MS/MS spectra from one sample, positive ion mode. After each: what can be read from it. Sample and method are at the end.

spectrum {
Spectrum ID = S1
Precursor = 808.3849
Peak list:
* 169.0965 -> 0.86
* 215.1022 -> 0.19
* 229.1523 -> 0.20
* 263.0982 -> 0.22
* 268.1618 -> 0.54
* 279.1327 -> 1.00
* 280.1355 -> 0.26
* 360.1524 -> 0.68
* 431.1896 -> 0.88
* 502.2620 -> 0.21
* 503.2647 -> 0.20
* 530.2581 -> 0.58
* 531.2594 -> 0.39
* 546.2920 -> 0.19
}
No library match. No formula scored well. Low-mass fragments fit 169.0965 C8H13N2O2+. RT 4.6 min.

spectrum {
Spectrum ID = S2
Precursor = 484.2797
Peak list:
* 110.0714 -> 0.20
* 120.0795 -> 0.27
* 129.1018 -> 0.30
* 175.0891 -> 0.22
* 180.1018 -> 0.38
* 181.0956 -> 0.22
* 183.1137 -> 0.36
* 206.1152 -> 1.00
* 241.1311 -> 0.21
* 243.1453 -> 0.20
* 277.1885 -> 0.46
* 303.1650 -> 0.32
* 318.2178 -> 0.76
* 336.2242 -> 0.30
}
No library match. No formula scored well. Low-mass fragments fit 129.1018 C6H13N2O+. RT 4.6 min.

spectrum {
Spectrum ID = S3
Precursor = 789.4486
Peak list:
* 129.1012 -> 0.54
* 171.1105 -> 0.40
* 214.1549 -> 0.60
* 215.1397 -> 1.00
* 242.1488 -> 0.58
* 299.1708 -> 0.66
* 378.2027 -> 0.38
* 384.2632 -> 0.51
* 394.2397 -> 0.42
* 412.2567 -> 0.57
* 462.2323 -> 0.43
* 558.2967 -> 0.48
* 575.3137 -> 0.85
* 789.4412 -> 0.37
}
C38H61N8O10+; most likely C38H60N8O10 as [M+H]+. No structure assigned. RT 4.7 min.
Fragment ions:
  129.1012 = C6H13N2O+
  214.1549 = C10H20N3O2+
  242.1488 = C11H20N3O3+
  384.2632 = C23H34N3O2+
  394.2397 = C14H32N7O6+
  575.3137 = C23H43N8O9+
  789.4412 = C38H61N8O10+ (precursor)

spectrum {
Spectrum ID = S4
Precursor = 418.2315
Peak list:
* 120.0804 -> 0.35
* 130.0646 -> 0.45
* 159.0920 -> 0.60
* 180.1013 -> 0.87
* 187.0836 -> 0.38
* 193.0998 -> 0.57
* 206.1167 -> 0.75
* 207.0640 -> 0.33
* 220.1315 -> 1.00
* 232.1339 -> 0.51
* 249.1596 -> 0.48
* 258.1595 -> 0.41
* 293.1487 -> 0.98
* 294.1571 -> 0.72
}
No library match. No formula scored well. Low-mass fragments fit 130.0646 C9H8N+, 120.0804 C8H10N+. Commonly read as 130.0646 (indole methylene), 120.0804 (phenylalanine immonium), though other structures fit. RT 4.7 min.

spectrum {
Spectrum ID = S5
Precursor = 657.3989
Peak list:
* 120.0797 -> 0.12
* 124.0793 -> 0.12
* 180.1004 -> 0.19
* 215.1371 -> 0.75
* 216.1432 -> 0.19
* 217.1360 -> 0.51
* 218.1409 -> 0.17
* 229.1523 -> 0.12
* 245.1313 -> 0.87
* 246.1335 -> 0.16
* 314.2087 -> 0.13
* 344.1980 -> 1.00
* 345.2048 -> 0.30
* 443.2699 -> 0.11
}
C34H53N6O7+; most likely C34H52N6O7 as [M+H]+. No structure assigned. This scan alone may not settle the call. RT 4.7 min.
Ranked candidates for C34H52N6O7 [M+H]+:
  CC(C)C(N)C(=O)NC(C(=O)NC(C(=O)N1CCCC1C(=O)N1CCCC1C(=O)NC(Cc1ccccc1)C(=O)O)C(C)C)C(C)C: 44%
  other: 56%
Fragment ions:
  120.0797 = C8H10N+
  245.1313 = C19H17+

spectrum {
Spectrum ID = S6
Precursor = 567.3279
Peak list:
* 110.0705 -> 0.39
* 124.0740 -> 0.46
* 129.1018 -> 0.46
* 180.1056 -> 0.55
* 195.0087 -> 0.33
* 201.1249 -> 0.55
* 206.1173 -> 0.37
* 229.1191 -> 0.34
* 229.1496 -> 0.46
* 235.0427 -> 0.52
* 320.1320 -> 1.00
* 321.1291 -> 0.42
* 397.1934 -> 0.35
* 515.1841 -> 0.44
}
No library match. No formula scored well. Low-mass fragments fit 129.1018 C6H13N2O+, 110.0705 C5H8N3+. Commonly read as 110.0705 (histidine immonium), though other structures fit. RT 4.7 min.

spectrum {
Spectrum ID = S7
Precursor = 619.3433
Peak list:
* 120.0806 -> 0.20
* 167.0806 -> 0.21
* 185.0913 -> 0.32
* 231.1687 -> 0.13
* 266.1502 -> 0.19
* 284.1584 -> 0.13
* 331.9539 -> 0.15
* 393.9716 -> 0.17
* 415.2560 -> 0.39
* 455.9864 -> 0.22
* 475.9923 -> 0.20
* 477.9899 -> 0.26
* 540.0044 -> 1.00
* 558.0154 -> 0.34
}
Best ion formula, uncertain: C30H47N6O8+. This scan alone may not settle the call. Much of the strong signal is not assigned to this ion. RT 4.8 min.

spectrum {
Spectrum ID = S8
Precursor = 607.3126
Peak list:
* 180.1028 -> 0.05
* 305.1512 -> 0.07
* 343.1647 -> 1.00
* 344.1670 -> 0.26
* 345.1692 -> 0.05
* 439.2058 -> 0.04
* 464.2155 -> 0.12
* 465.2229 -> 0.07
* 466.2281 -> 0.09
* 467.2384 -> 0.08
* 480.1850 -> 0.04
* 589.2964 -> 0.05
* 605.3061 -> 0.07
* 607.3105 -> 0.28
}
C33H43N4O7+; most likely C33H42N4O7 as [M+H]+. No structure assigned. Class: Tetrapyrroles and derivatives. RT 4.8 min.
Fragment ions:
  343.1647 = C19H23N2O4+
  464.2155 = C26H30N3O5+ (C7H13NO2 lost)

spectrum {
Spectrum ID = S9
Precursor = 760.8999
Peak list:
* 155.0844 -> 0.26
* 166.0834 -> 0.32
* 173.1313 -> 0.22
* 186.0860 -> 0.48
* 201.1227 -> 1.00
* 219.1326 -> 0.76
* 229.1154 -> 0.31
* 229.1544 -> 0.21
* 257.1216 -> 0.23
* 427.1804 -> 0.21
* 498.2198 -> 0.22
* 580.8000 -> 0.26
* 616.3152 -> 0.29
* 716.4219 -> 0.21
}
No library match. No formula scored well. Low-mass fragments fit 173.1313 C13H17+, 155.0844 C12H11+. RT 4.8 min.

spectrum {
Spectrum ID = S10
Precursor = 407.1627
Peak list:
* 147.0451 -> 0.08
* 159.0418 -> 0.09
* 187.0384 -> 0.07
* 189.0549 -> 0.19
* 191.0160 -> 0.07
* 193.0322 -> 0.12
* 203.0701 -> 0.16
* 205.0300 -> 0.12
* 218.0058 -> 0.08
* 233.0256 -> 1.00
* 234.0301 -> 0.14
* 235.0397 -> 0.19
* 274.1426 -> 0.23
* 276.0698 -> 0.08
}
C20H27N2O5S+; most likely C20H26N2O5S as [M+H]+. No structure assigned. Class: Carboxylic acids and derivatives. This scan alone may not settle the call. RT 4.8 min.
Fragment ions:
  189.0549 = C11H9O3+
  191.0160 = C10H7O2S+
  203.0701 = C12H11O3+
  233.0256 = C12H9O3S+ (C8H18N2O2 lost)
  274.1426 = C16H20NO3+ (C4H7NO2S lost)

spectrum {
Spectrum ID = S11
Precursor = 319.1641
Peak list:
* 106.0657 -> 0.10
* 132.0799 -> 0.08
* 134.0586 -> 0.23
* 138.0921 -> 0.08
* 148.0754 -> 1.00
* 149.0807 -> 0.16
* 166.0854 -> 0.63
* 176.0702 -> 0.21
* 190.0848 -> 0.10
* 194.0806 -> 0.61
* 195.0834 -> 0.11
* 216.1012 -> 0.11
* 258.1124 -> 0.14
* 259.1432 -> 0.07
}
C17H23N2O4+; most likely C17H22N2O4 as [M+H]+. No structure assigned. RT 4.8 min.
Fragment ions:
  106.0657 = C7H8N+
  132.0799 = C9H10N+ (C8H13NO4 lost)
  148.0754 = C9H10NO+ (C8H13NO3 lost)
  166.0854 = C9H12NO2+ (C8H11NO2 lost)
  176.0702 = C10H10NO2+ (C7H13NO2 lost)
  190.0848 = C11H12NO2+ (C6H11NO2 lost)
  194.0806 = C10H12NO3+ (C7H11NO lost)
  216.1012 = C13H14NO2+ (C4H9NO2 lost)
  258.1124 = C15H16NO3+ (C2H7NO lost)
  259.1432 = C15H19N2O2+ (C2H4O2 lost)

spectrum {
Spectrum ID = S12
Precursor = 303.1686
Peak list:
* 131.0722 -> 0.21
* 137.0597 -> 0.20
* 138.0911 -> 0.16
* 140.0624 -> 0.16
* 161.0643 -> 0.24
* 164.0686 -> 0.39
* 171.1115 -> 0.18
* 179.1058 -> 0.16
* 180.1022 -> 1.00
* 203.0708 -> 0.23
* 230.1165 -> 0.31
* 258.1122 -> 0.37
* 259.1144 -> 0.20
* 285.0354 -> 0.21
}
Best ion formula, uncertain: C17H23N2O3+. This scan alone may not settle the call. RT 4.8 min.
Fragment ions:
  131.0722 = C9H9N+•
  137.0597 = C8H9O2+ (C9H14N2O lost)
  138.0911 = C8H12NO+ (C9H11NO2 lost)
  140.0624 = C11H8+•
  171.1115 = C8H15N2O2+ (C9H8O lost)
  179.1058 = C11H15O2+ (C6H8N2O lost)
  180.1022 = C10H14NO2+ (C7H9NO lost)
  230.1165 = C14H16NO2+ (C3H7NO lost)
  258.1122 = C15H16NO3+ (C2H7N lost)

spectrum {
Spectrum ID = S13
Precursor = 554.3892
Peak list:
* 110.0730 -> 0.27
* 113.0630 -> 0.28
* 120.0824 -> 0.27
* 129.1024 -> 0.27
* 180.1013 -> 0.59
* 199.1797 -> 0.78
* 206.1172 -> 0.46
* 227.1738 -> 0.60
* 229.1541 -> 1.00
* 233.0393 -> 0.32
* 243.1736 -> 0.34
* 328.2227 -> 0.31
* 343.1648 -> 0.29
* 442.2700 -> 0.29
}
C28H52N5O6+; most likely C28H51N5O6 as [M+H]+. No structure assigned. Class: Polypeptides. This scan alone may not settle the call. RT 4.8 min.
Fragment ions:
  129.1024 = C6H13N2O+
  180.1013 = C10H14NO2+
  199.1797 = C11H23N2O+
  206.1172 = C12H16NO2+
  227.1738 = C12H23N2O2+
  229.1541 = C11H21N2O3+
  233.0393 = C5H7N5O6+•
  243.1736 = C17H23O+
  328.2227 = C16H30N3O4+

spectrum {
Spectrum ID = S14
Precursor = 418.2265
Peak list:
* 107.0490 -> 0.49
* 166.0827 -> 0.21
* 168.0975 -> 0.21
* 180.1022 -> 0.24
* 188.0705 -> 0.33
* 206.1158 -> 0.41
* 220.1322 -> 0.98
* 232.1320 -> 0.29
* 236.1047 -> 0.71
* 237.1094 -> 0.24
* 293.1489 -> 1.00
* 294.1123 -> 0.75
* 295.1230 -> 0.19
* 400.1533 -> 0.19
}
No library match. No formula scored well. Low-mass fragments fit 107.0490 C7H7O+. RT 4.8 min.

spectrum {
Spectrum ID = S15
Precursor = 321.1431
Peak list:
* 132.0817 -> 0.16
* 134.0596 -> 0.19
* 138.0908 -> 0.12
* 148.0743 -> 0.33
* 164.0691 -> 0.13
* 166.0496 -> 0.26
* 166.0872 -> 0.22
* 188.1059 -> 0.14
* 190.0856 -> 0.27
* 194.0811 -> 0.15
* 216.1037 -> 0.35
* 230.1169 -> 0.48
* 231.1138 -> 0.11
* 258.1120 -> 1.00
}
Best ion formula, uncertain: C16H21N2O5+. This spectrum alone may not be enough to confirm it. RT 4.9 min.
Fragment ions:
  134.0596 = C8H8NO+ (C8H13NO4 lost)
  138.0908 = C8H12NO+ (C8H9NO4 lost)
  148.0743 = C9H10NO+ (C7H11NO4 lost)
  164.0691 = C9H10NO2+ (C7H11NO3 lost)
  166.0496 = C8H8NO3+ (C8H13NO2 lost)
  188.1059 = C12H14NO+ (C4H7NO4 lost)
  190.0856 = C11H12NO2+ (C5H9NO3 lost)
  194.0811 = C10H12NO3+ (C6H9NO2 lost)
  230.1169 = C14H16NO2+ (C2H5NO3 lost)
  258.1120 = C15H16NO3+ (CH5NO2 lost)

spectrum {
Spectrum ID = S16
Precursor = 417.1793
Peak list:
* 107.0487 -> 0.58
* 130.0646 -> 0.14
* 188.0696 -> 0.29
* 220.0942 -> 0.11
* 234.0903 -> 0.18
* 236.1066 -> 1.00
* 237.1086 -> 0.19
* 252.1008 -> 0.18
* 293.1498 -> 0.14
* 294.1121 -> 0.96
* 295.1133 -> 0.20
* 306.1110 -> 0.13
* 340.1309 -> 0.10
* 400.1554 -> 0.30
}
C25H25N2O4+; most likely C25H24N2O4 as [M+H]+. No structure assigned. RT 4.9 min.
Fragment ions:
  107.0487 = C7H7O+
  130.0646 = C9H8N+
  188.0696 = C11H10NO2+
  234.0903 = C16H12NO+ (C9H13NO3 lost)
  236.1066 = C16H14NO+ (C9H11NO3 lost)
  252.1008 = C16H14NO2+ (C9H11NO2 lost)
  294.1121 = C18H16NO3+ (C7H9NO lost)
  306.1110 = C19H16NO3+ (C6H9NO lost)
  340.1309 = C23H18NO2+ (C2H7NO2 lost)

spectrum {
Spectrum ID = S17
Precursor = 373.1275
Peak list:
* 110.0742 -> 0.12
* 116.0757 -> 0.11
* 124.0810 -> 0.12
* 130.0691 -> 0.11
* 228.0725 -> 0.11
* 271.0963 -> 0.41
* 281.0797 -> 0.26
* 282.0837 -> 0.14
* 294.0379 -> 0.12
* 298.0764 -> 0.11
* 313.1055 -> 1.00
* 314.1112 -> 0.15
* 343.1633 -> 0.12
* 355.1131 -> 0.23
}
Best ion formula, uncertain: C20H21O7+. RT 4.9 min.
Fragment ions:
  271.0963 = C16H15O4+ (C4H6O3 lost)
  281.0797 = C17H13O4+ (C3H8O3 lost)
  313.1055 = C18H17O5+ (C2H4O2 lost)

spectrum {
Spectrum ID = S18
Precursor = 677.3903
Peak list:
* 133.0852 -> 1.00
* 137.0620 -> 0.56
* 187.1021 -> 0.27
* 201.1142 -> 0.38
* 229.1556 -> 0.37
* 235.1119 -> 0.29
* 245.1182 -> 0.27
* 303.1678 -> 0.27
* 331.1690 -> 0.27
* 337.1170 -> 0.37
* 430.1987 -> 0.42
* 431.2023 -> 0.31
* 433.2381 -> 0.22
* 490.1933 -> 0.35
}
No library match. No formula scored well. RT 5.0 min.

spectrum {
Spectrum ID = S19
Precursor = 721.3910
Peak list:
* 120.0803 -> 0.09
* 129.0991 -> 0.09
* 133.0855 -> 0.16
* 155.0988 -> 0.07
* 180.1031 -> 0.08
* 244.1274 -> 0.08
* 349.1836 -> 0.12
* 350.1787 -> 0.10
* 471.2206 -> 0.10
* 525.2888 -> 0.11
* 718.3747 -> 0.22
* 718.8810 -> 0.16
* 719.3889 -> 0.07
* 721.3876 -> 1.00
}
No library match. No formula scored well. Low-mass fragments fit 133.0855 C6H13O3+, 120.0803 C8H10N+. Commonly read as 133.0855 (polyethylene glycol unit), 120.0803 (phenylalanine immonium), though other structures fit. RT 5.0 min.

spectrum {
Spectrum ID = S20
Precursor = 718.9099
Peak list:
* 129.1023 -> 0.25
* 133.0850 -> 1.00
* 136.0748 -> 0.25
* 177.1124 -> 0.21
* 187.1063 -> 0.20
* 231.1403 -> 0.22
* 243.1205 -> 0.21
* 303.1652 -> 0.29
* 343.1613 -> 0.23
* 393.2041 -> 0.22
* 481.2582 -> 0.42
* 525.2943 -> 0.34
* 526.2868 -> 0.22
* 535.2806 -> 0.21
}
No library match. No formula scored well. Low-mass fragments fit 129.1023 C6H13N2O+. RT 5.1 min.

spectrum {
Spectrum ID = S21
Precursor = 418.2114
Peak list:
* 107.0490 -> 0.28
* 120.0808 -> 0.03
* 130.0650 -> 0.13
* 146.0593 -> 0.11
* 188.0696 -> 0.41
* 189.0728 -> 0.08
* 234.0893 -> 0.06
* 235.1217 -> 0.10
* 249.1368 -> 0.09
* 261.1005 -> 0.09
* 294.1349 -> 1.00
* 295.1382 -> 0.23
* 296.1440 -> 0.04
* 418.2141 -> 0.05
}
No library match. No formula scored well. Low-mass fragments fit 130.0650 C9H8N+, 107.0490 C7H7O+. RT 5.1 min.

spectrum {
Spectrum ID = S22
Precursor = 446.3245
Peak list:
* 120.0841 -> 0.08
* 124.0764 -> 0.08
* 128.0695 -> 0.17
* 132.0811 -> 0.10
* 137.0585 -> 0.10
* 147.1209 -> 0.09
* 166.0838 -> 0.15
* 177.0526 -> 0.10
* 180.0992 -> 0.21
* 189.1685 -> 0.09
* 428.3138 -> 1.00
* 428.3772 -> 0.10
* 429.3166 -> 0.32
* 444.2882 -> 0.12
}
Best ion formula, uncertain: C27H44NO4+. This scan alone may not settle the call. RT 5.1 min.
Fragment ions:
  128.0695 = C6H10NO2+
  132.0811 = C9H10N+
  137.0585 = C8H9O2+
  428.3138 = C27H42NO3+ (H2O lost)

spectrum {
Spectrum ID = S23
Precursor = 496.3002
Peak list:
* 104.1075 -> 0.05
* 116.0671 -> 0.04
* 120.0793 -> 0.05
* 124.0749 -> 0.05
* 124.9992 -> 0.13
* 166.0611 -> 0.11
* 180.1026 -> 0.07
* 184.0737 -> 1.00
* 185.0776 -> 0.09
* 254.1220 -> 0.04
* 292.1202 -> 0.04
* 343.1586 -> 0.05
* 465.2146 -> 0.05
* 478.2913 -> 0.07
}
A weak lead: PC 15:0, C23H46NO8P, [M+H]+. This scan alone may not settle the call. RT 5.1 min.
Fragment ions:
  104.1075 = C5H14NO+
  124.0749 = C7H10NO+
  124.9992 = C2H6O4P+
  166.0611 = C9H10O3+•
  184.0737 = C5H15NO4P+
  478.2913 = C23H45NO7P+ (H2O lost)

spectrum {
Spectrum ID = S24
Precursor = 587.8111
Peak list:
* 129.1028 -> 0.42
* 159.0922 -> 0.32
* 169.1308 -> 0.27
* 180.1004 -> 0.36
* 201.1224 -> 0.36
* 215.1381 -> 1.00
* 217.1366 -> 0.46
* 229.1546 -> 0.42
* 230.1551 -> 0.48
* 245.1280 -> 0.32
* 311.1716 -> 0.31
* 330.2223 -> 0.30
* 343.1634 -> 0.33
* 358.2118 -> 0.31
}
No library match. No formula scored well. RT 5.1 min.

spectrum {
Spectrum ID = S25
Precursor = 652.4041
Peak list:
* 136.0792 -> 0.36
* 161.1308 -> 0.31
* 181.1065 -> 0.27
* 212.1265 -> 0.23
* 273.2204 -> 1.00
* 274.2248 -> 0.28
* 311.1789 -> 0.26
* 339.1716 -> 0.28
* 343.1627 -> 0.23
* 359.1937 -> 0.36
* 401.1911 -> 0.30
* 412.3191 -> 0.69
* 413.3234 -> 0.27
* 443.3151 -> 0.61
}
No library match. No formula scored well. RT 5.2 min.

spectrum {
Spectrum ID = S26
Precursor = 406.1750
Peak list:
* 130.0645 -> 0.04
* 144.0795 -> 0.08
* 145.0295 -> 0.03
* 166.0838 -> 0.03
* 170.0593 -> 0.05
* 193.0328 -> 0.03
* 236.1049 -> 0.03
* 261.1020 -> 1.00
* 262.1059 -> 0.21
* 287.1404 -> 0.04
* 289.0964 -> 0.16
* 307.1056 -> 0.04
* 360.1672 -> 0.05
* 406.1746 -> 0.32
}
C23H24N3O4+; most likely C23H23N3O4 as [M+H]+. No structure assigned. RT 5.2 min.
Fragment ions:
  144.0795 = C10H10N+
  170.0593 = C11H8NO+
  261.1020 = C17H13N2O+ (C6H11NO3 lost)
  289.0964 = C18H13N2O2+ (C5H11NO2 lost)
  406.1746 = C23H24N3O4+ (precursor)

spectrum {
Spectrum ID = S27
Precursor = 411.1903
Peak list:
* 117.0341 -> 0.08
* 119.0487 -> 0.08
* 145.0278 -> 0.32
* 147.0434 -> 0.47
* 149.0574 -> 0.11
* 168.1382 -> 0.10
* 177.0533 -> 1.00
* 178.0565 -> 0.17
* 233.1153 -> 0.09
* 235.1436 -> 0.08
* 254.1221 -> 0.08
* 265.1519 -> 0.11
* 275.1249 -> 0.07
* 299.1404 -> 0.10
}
[M+H]+ of C23H26N2O5, probably COc1cc(C=CC(=O)NCCCCNC(=O)C=Cc2ccc(O)cc2)ccc1O. RT 5.2 min.
Ranked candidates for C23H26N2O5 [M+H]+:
  COc1cc(C=CC(=O)NCCCCNC(=O)C=Cc2ccc(O)cc2)ccc1O: 74%
  other: 26%
Fragment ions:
  117.0341 = C8H5O+
  119.0487 = C8H7O+ from *C=Cc1ccc(O)cc1
  145.0278 = C9H5O2+
  147.0434 = C9H7O2+ coumaroyl acylium
  168.1382 = C10H18NO+
  177.0533 = C10H9O3+ feruloyl acylium
  235.1436 = C13H19N2O2+ from *NCCCCNC(=O)C=Cc1ccc(O)cc1

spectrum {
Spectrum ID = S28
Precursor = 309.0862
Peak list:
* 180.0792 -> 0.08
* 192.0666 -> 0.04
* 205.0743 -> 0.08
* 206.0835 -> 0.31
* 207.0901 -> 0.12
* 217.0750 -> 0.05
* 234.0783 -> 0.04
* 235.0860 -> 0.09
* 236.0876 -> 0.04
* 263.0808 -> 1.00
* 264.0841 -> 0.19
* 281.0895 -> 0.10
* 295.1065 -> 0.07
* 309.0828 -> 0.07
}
[M+H]+ of C17H12N2O4, probably Flazin, O=C(O)c1cc2c([nH]c3ccccc32)c(-c2ccc(CO)o2)n1. RT 5.2 min.
Ranked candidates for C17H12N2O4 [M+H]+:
  Flazin, O=C(O)c1cc2c([nH]c3ccccc32)c(-c2ccc(CO)o2)n1: 80%
  other: 20%
Fragment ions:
  206.0835 = C14H10N2+•
  207.0901 = C14H11N2+ (C3H2O4 lost)
  217.0750 = C15H9N2+ (C2H4O4 lost)
  235.0860 = C15H11N2O+ (C2H2O3 lost)
  263.0808 = C16H11N2O2+ (CH2O2 lost)
  309.0828 = C17H13N2O4+ (precursor)

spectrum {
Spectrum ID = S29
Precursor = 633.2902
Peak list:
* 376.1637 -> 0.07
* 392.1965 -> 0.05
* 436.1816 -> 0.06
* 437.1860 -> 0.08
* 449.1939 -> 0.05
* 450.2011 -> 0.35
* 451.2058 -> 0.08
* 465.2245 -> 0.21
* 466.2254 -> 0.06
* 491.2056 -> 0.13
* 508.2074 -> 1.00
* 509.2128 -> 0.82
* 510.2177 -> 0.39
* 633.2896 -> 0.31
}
Best ion formula, uncertain: C34H41N4O8+. RT 5.2 min.
Fragment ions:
  376.1637 = C22H22N3O3+
  392.1965 = C23H26N3O3+
  437.1860 = C28H25N2O3+ (C6H16N2O5 lost)
  449.1939 = C27H29O6+ (C7H12N4O2 lost)
  450.2011 = C25H28N3O5+ (C9H13NO3 lost)
  491.2056 = C29H31O7+ (C5H10N4O lost)
  508.2074 = C27H30N3O7+ (C7H11NO lost)
  509.2128 = C27H31N3O7+•
  633.2896 = C34H41N4O8+ (precursor)

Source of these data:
Listed for the study as a whole: Homo sapiens, Rattus norvegicus
Mass spectrometer: maXis
Preparation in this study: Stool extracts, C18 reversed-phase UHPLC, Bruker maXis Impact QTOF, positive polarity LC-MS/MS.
Material: stool
Method: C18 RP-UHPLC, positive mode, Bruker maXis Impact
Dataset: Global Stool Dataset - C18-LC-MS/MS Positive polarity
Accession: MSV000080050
